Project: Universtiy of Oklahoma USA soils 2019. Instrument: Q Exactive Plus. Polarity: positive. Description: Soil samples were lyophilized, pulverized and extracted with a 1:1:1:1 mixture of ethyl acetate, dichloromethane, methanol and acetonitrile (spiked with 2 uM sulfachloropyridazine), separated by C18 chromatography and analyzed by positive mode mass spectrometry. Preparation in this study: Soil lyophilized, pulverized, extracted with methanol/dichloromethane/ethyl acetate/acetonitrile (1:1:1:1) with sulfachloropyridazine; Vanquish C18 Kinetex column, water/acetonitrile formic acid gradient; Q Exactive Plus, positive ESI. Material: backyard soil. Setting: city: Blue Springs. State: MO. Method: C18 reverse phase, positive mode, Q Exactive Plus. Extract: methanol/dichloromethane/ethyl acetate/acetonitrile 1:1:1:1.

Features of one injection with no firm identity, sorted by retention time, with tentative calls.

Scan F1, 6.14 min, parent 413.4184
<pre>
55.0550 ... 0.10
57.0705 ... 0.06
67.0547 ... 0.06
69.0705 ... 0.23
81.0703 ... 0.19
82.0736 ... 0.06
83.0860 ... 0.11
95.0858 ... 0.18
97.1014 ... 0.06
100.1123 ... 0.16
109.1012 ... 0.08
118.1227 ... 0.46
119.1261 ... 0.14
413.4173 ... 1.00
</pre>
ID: Tentative composition C26H54NO2+. What was isolated is the M+1 isotope of that ion. (p = 0.62)

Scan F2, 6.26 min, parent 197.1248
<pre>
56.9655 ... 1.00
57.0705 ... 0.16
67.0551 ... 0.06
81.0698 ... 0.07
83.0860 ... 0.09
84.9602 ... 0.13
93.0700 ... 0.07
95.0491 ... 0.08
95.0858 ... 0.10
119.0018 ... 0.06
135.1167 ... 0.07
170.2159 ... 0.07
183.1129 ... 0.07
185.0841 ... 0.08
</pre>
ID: Low-mass fragments fit 135.1167 C10H15+, 83.0860 C6H11+, 57.0705 C4H9+.

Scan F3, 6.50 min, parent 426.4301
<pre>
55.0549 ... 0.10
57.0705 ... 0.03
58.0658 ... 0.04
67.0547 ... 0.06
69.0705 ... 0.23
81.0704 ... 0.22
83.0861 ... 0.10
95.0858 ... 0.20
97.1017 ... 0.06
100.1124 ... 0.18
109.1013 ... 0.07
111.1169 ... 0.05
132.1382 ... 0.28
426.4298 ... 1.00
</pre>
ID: Tentative composition C27H56NO2+. (p = 0.86).
Fragment ions: 55.0549: C4H7+ | 57.0705: C4H9+ | 58.0658: C3H8N+ | 67.0547: C5H7+ | 69.0705: C5H9+ | 81.0704: C6H9+ | 83.0861: C6H11+ | 95.0858: C7H11+ | 97.1017: C7H13+ | 100.1124: C6H14N+ | 109.1013: C8H13+ | 111.1169: C8H15+ | 132.1382: C7H18NO+ | 426.4298: precursor

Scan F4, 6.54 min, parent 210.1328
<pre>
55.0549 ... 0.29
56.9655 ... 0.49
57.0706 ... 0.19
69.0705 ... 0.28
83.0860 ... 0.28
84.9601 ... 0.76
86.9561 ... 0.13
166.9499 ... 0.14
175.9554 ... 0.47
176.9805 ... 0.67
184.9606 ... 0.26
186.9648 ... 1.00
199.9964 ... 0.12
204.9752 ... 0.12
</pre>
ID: Likely inorganic or metal-containing ion. (p = 0.80)

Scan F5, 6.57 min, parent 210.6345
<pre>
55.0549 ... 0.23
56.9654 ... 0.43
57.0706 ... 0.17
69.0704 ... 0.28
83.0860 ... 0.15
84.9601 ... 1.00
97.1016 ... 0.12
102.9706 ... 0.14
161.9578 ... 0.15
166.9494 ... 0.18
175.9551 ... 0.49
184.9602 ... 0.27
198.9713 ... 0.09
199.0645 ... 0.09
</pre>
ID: Unknown.

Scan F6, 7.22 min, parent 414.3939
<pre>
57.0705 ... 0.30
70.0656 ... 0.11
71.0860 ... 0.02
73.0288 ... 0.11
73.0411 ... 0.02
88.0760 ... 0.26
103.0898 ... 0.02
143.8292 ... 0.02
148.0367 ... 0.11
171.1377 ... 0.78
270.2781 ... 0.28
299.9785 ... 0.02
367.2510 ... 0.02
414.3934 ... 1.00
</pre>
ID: Tentative composition C25H52NO3+. (p = 0.53).
Fragment ions: 57.0705: C4H9+ | 70.0656: C4H8N+ | 73.0288: C3H5O2+ | 88.0760: C4H10NO+ | 171.1377: C10H19O2+ | 414.3934: precursor

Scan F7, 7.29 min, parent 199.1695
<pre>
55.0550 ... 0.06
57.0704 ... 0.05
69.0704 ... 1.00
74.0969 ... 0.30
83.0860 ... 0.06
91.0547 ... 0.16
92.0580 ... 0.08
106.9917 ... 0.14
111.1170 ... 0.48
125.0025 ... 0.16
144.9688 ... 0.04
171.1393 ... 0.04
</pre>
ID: C12H23O2+; most likely C12H22O2 as [M+H]+. No structure assigned. (p = 0.86).
Fragment ions: 55.0550: C4H7+ | 57.0704: C4H9+ | 69.0704: C5H9+ | 83.0860: C6H11+ | 91.0547: C7H7+ | 111.1170: C8H15+

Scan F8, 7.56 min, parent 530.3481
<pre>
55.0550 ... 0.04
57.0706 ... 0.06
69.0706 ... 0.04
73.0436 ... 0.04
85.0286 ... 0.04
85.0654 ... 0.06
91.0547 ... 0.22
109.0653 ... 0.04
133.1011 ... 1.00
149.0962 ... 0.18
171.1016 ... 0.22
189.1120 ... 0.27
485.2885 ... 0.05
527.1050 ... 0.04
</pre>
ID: C31H48NO6+; most likely C31H44O6 as [M+NH4]+. No structure assigned. Likely class: Benzene and substituted derivatives. (p = 0.88).
Fragment ions: 57.0706: C4H9+ | 69.0706: C5H9+ | 85.0654: C5H9O+ | 91.0547: C7H7+ | 133.1011: C10H13+ | 149.0962: C10H13O+ | 171.1016: C9H15O3+ | 189.1120: C9H17O4+ | 485.2885: C29H41O6+

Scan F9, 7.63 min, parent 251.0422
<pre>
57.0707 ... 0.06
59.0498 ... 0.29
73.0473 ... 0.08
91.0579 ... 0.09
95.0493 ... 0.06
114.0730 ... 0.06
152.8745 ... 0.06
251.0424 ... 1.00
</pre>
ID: Low-mass fragments fit 95.0493 C6H7O+, 59.0498 C3H7O+, 57.0707 C4H9+.

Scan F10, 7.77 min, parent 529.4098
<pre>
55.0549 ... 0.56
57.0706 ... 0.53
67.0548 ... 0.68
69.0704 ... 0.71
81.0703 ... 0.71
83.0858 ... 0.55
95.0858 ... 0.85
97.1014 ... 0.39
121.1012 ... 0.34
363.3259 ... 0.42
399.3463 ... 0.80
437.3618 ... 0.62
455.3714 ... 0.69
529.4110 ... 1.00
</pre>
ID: Tentative composition C30H57O7+. (p = 0.65).
Fragment ions: 55.0549: C4H7+ | 57.0706: C4H9+ | 67.0548: C5H7+ | 69.0704: C5H9+ | 81.0703: C6H9+ | 83.0858: C6H11+ | 95.0858: C7H11+ | 97.1014: C7H13+ | 121.1012: C9H13+ | 363.3259: C24H43O2+ | 399.3463: C24H47O4+ | 437.3618: C27H49O4+ | 529.4110: precursor

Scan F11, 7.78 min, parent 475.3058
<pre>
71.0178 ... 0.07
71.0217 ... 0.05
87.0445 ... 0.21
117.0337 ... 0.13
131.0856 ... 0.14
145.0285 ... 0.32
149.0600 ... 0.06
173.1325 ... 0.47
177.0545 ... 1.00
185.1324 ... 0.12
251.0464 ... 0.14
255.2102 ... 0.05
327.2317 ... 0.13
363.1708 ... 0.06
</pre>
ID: C28H43O6+; most likely C28H42O6 as [M+H]+. No structure assigned. (p = 0.73).
Fragment ions: 87.0445: C4H7O2+ | 117.0337: C8H5O+ | 131.0856: C10H11+ | 145.0285: C9H5O2+ | 149.0600: C9H9O2+ | 173.1325: C13H17+ | 177.0545: C10H9O3+ | 185.1324: C14H17+ | 255.2102: C19H27+ | 327.2317: C22H31O2+
Chance of each structure for C28H42O6 [M+H]+: COc1cc(C=CC(=O)OCCCCCCCCC=CCCCCCCCC(=O)O)ccc1O, p=29% | COC(=O)C=CCCCCCCCCCCCCCCOC(=O)C=Cc1ccc(O)c(OC)c1, p=10% | something else, p=61%

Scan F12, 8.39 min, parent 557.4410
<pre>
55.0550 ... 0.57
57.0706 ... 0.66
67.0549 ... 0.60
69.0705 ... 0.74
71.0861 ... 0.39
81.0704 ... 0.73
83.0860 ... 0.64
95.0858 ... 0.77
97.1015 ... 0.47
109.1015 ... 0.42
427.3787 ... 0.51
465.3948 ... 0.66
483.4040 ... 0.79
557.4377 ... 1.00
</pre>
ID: Tentative formulas, best first: C32H61O7+ (score 0.87, explains 100%). Top candidate: [M+H]+ of C32H60O7. If C32H61O7+: main product ions: 483.4040 C29H55O5+, 465.3948 C29H53O4+, 427.3787 C26H51O4+, 109.1015 C8H13+, 97.1015 C7H13+, 95.0858 C7H11+, 83.0860 C6H11+, 81.0704 C6H9+, 71.0861 C5H11+, 69.0705 C5H9+, 67.0549 C5H7+, 57.0706 C4H9+, 55.0550 C4H7+.

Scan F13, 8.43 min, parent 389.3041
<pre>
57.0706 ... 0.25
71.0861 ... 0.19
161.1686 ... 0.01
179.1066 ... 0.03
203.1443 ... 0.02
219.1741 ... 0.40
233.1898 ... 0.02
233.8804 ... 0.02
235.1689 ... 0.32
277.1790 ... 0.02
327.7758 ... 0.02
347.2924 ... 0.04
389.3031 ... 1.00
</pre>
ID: Tentative formulas, best first: C25H41O3+ (score 0.71, explains 83%). If C25H41O3+: assigned ions: 277.1790 C17H25O3+, 235.1689 C15H23O2+, 233.1898 C16H25O+, 219.1741 C15H23O+, 179.1066 C11H15O2+, 71.0861 C5H11+, 57.0706 C4H9+.

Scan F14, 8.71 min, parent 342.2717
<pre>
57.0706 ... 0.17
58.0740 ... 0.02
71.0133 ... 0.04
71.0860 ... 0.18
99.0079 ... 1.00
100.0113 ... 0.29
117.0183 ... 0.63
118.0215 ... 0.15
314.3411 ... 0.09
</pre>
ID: [M+H]+ of C20H36O4, probably Bis(2-ethylhexyl), CCCCC(CC)COC(=O)C=CC(=O)OCC(CC)CCCC. Likely class: Fatty Acyls. What was isolated is the M+1 isotope of that ion. (p = 0.73)

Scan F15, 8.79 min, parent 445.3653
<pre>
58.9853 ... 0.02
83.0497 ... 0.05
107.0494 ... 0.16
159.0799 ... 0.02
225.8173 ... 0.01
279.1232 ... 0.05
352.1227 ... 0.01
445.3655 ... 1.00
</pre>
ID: Low-mass fragments fit 107.0494 C7H7O+, 83.0497 C5H7O+.

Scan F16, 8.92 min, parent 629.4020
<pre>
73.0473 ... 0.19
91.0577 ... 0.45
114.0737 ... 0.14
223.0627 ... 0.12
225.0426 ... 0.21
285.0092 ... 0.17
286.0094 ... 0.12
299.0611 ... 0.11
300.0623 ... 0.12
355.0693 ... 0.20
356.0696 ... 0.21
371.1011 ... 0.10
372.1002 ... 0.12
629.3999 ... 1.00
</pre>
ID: Tentative composition C35H58NaO8+. Another ion of the same compound would help confirm this. Much of the strong signal is not assigned to this ion.

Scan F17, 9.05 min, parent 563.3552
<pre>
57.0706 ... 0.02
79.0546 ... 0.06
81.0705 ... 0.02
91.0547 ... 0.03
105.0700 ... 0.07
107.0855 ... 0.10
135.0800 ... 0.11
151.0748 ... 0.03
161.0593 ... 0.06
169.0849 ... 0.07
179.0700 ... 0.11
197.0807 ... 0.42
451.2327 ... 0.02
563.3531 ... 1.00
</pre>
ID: Low-mass fragments fit 107.0855 C8H11+, 105.0700 C8H9+, 91.0547 C7H7+, 79.0546 C6H7+, 57.0706 C4H9+. Tentative formulas, best first: C30H52NaO8+ (score 0.42, explains 78%); C32H51O8+ (score 0.11, explains 78%).

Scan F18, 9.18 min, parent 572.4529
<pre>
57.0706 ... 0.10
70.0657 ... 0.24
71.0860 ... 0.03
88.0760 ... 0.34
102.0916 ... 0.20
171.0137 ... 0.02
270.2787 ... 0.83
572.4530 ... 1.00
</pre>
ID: Tentative formulas, best first: C32H62NO7+ (score 0.87, explains 81%). If C32H62NO7+: assigned ions: 270.2787 C17H36NO+, 102.0916 C5H12NO+, 88.0760 C4H10NO+, 70.0657 C4H8N+, 57.0706 C4H9+.

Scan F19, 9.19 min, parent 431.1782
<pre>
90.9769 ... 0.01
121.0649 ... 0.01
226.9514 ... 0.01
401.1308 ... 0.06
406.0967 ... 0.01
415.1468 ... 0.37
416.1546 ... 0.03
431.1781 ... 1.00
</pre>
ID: Tentatively CC(C)(C)c1ccc2oc(-c3ccc(-c4nc5cc(C(C)(C)C)ccc5o4)s3)nc2c1 (C26H26N2O2S, [M+H]+). (p = 0.59).
Fragment ions: 401.1308: C24H21N2O2S+ | 415.1468: C25H23N2O2S+ | 431.1781: precursor
Chance of each structure for C26H26N2O2S [M+H]+: CC(C)(C)c1ccc2oc(-c3ccc(-c4nc5cc(C(C)(C)C)ccc5o4)s3)nc2c1, p=59% | CC1(C)CCN2CCC(C)(C)c3c2c1cc1cc(-c2nc4ccccc4s2)c(=O)oc31, p=5% | something else, p=36%

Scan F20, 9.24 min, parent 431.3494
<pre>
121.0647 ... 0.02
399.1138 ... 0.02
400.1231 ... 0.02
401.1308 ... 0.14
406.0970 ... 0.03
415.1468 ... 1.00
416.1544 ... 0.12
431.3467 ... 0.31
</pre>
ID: The ion is C26H48NaO3+. Another ion of the same compound would help confirm this.

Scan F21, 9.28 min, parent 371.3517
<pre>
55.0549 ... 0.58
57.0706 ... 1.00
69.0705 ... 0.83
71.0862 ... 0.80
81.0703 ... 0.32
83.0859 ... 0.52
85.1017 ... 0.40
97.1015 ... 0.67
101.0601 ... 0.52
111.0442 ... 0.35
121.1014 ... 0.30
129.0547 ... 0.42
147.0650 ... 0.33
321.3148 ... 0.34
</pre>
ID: C23H47O3+; most likely C23H46O3 as [M+H]+. No structure assigned. Likely class: Fatty Acyls. (p = 0.98).
Fragment ions: 55.0549: C4H7+ | 57.0706: C4H9+ | 69.0705: C5H9+ | 71.0862: C5H11+ | 81.0703: C6H9+ | 83.0859: C6H11+ | 85.1017: C6H13+ | 97.1015: C7H13+ | 101.0601: C5H9O2+ | 121.1014: C9H13+ | 321.3148: C22H41O+
Chance of each structure for C23H46O3 [M+H]+: methyl 12-hydroxydocosanoate, CCCCCCCCCCC(O)CCCCCCCCCCC(=O)OC, p=5% | methyl 11-hydroxydocosanoate, CCCCCCCCCCCC(O)CCCCCCCCCC(=O)OC, p=4% | methyl 10-hydroxydocosanoate, CCCCCCCCCCCCC(O)CCCCCCCCC(=O)OC, p=4% | methyl 5-hydroxydocosanoate, CCCCCCCCCCCCCCCCCC(O)CCCC(=O)OC, p=3% | something else, p=84%

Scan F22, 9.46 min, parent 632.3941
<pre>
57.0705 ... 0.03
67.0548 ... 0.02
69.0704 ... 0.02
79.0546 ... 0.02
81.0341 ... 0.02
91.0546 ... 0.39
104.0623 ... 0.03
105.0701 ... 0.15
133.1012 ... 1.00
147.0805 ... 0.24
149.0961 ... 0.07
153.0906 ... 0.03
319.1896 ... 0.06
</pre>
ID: Low-mass fragments fit 133.1012 C10H13+, 105.0701 C8H9+, 91.0546 C7H7+. Commonly read as 91.0546 (benzyl or tropylium), though other structures fit. Tentative formulas, best first: C39H54NO6+ (score 0.39, explains 95%).

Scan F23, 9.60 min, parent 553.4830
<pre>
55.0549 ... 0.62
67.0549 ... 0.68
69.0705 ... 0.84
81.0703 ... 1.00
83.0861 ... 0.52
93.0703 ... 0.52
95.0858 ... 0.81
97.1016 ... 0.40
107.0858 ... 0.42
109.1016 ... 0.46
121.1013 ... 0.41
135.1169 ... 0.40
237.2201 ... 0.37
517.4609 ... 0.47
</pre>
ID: C34H65O5+; most likely C34H64O5 as [M+H]+. No structure assigned. (p = 0.74).
Fragment ions: 55.0549: C4H7+ | 67.0549: C5H7+ | 69.0705: C5H9+ | 81.0703: C6H9+ | 83.0861: C6H11+ | 93.0703: C7H9+ | 95.0858: C7H11+ | 97.1016: C7H13+ | 107.0858: C8H11+ | 109.1016: C8H13+ | 121.1013: C9H13+ | 135.1169: C10H15+ | 517.4609: C34H61O3+

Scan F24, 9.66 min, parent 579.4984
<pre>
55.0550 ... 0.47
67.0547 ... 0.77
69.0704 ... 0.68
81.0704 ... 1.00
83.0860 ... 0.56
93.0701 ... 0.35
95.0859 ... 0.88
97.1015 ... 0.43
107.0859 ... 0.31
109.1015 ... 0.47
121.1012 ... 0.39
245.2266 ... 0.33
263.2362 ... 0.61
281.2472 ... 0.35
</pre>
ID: The ion is C36H67O5+. A better scan would help confirm this. (p = 0.93).
Fragment ions: 55.0550: C4H7+ | 67.0547: C5H7+ | 69.0704: C5H9+ | 81.0704: C6H9+ | 83.0860: C6H11+ | 93.0701: C7H9+ | 95.0859: C7H11+ | 97.1015: C7H13+ | 107.0859: C8H11+ | 109.1015: C8H13+ | 121.1012: C9H13+ | 245.2266: C18H29+ | 263.2362: C18H31O+ | 281.2472: C18H33O2+

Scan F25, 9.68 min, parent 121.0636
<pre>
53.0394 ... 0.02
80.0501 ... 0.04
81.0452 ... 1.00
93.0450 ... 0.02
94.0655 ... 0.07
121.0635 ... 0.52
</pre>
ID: Low-mass fragments fit 81.0452 C4H5N2+.

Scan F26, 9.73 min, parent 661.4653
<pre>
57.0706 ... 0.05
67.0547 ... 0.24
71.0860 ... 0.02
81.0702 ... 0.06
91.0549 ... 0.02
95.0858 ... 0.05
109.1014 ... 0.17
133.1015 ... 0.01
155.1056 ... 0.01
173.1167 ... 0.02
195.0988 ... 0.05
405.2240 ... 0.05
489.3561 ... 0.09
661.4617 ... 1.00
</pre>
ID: Low-mass fragments fit 133.1015 C10H13+, 109.1014 C8H13+, 95.0858 C7H11+, 91.0549 C7H7+, 81.0702 C6H9+, 71.0860 C5H11+, 67.0547 C5H7+, 57.0706 C4H9+. Tentative formulas, best first: C37H66NaO8+ (score 0.37, explains 88%).

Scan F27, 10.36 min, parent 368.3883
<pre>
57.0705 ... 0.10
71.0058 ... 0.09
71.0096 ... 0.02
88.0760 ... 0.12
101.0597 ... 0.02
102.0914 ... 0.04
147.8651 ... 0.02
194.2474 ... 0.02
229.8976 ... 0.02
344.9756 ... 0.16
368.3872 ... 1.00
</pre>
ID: Tentative composition C24H50NO+.

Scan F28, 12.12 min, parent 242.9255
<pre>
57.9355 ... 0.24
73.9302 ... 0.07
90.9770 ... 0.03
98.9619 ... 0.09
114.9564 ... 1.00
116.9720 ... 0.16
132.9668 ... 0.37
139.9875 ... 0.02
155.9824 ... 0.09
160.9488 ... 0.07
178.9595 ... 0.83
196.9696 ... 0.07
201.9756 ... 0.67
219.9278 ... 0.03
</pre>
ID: Likely inorganic or metal-containing ion. (p = 0.80)

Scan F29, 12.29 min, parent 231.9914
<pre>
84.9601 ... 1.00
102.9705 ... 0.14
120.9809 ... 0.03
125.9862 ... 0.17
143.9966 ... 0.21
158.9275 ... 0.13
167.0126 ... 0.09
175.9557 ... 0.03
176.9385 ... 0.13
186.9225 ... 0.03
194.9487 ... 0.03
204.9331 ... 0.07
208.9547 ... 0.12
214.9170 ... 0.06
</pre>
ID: Likely inorganic or metal-containing ion. (p = 0.80)
